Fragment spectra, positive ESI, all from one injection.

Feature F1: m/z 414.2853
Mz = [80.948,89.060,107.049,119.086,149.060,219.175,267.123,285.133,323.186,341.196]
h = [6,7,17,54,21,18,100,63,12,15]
ann = ["","","C7H7O+","C9H11+","C9H9O2+","C15H23O+","","C14H21O6+","","C18H29O6+ loss of C4H11N"]
What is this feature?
Ion formula probably C22H40NO6+. Confidence 0.81. Elutes at 3.7 min.

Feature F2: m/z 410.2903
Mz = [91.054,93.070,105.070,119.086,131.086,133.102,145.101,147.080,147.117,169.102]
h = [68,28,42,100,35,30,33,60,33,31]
ann = ["C7H7+","C7H9+","C8H9+","C9H11+","C10H11+","C10H13+","C11H13+","C10H11O+","C11H15+","C13H13+"]
Best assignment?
Likely formula C23H36O5 ([M+NH4]+, ion C23H40NO5+). Confidence 0.89. Elutes at 3.8 min.

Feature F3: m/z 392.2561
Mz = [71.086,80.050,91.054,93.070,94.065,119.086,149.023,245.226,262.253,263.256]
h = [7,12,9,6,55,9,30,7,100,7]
ann = ["C5H11+","C5H6N+","C7H7+","C7H9+","C6H8N+","C9H11+","","C18H29+","C18H32N+",""]
What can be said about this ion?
Ion formula probably C24H35NNaO2+. Another ion of the same compound would help confirm this. Confidence 0.74. Elutes at 3.8 min.

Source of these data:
Source given for the study: environmental samples
Instrument: Q Exactive
Preparation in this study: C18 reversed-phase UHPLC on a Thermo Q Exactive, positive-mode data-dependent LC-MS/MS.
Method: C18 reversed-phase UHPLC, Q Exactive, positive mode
Study: EMP 500 Metabolomics
MassIVE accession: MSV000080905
